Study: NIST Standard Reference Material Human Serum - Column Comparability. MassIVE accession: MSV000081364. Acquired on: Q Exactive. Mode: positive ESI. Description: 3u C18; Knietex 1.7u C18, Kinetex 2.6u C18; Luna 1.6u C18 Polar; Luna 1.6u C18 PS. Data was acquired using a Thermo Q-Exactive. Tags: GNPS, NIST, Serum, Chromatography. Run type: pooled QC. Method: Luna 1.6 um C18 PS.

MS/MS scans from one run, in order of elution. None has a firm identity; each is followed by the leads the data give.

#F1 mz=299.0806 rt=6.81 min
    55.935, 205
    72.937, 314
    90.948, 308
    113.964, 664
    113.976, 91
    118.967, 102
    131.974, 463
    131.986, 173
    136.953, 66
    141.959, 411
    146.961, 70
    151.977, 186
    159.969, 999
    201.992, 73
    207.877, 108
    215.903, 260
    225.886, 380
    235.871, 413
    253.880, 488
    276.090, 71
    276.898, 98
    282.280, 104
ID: Probably not a sample metabolite as such: iron adduct ion, FeC12H21NO4+.

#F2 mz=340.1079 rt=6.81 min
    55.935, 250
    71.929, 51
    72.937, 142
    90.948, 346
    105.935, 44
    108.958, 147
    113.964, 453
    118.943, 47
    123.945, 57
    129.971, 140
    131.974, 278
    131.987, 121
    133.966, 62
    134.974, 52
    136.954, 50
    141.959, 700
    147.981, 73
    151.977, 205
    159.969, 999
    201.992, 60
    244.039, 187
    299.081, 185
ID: Probably not a sample metabolite as such: iron adduct ion, FeC14H24N2O4+.

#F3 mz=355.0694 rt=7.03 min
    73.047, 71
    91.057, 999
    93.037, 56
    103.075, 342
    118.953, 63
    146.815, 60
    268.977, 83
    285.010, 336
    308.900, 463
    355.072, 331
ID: Reads as siloxane background ion. This scan alone may not settle the call.
